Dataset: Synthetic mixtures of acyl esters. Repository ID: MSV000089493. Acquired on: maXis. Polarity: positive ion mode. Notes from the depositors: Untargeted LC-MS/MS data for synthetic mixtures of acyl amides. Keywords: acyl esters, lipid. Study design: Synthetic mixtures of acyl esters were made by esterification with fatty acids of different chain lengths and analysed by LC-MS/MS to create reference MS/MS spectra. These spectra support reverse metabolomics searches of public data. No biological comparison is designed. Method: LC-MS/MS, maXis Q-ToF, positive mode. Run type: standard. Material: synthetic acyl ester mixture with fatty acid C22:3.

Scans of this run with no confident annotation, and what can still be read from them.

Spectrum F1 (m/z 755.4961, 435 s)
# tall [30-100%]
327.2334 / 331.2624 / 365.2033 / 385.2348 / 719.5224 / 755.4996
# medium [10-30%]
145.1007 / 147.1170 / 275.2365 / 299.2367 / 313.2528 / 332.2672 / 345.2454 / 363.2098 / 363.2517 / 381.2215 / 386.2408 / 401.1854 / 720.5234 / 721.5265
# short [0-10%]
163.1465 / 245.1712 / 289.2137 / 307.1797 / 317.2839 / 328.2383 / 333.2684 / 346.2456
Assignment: Unknown.

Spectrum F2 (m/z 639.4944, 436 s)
# tall [30-100%]
371.2560 [C22H36NaO3+] / 639.4956
# medium [10-30%]
309.2423 [C19H33O3+]
# short [0-10%]
157.1017 [C12H13+] / 167.0674 [C7H12NaO3+] / 237.1129 / 291.2290 [C17H32NaO2+] / 307.1846 / 355.2613 [C22H36NaO2+] / 372.2538 / 636.4958 / 637.4068 / 637.4905
Assignment: Ion C39H68NaO5+, likely [M+Na]+ of C39H68O5; structure open. This ion alone may not settle the call.

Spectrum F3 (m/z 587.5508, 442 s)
# tall [30-100%]
240.2323 [C15H30NO+] / 271.2749 [C16H35N2O+] / 388.3588
# medium [10-30%]
241.2339 / 253.2646 / 254.2504 / 272.2750 / 374.3417 [C25H44NO+] / 389.3613 / 405.3852 / 587.5511 [C38H71N2O2+ (precursor)]
# short [0-10%]
387.3711 / 406.3881
Assignment: Best ion formula, uncertain: C38H71N2O2+.

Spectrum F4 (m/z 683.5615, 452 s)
# tall [30-100%]
313.2529 [C22H33O+] / 331.2633 [C22H35O2+]
# medium [10-30%]
145.0996 / 147.1154 / 149.1296 / 159.1164 / 161.1326 / 163.1459 / 245.1747 [C13H25O4+] / 259.2039 / 275.2373 [C19H31O+] / 303.2693 / 317.2863 / 332.2656 / 349.2699
# short [0-10%]
173.1325 [C13H17+] / 175.1479 [C13H19+] / 181.1586 [C12H21O+] / 189.1641 [C14H21+] / 221.1861 / 227.1653 / 257.2308 / 276.2432 / 277.2168 [C18H29O2+] / 314.2571 / 333.2716 / 665.5527 / 681.5436
Assignment: Best ion formula, uncertain: C44H75O5+.

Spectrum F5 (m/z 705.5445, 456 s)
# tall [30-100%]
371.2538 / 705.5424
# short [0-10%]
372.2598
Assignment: Best ion formula, uncertain: C44H74NaO5+. This ion alone may not settle the call.

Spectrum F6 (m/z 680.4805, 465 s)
# tall [30-100%]
495.2675 / 496.2732 / 551.3279 [C34H48O4P+] / 607.3908 [C38H56O4P+ (loss of C4H11N)] / 663.4510 [C42H64O4P+ (loss of NH3)]
# medium [10-30%]
349.2350 / 439.2020 [C26H32O4P+] / 552.3300 / 608.3936 / 664.4543 / 677.4837
# short [0-10%]
497.2729 / 513.3905 / 527.4080 / 553.3348 / 677.5359
Assignment: Best ion formula, uncertain: C42H67NO4P+.

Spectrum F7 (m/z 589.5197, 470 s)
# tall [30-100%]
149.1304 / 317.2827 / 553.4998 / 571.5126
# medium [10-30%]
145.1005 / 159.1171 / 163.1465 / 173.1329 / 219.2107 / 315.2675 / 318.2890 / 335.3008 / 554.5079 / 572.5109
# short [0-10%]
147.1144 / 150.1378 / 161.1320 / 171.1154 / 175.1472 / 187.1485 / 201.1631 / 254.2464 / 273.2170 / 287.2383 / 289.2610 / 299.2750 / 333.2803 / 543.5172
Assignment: The ion is C38H69O4+.

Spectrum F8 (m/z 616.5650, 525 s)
# tall [30-100%]
282.2794 [C18H36NO+] / 300.2888 [C18H38NO2+]
# medium [10-30%]
301.2895 / 616.5623 [C38H75NNaO3+ (precursor)]
# short [0-10%]
283.2799 / 302.2950
Assignment: Best ion formula, uncertain: C38H75NNaO3+. This ion alone may not settle the call.
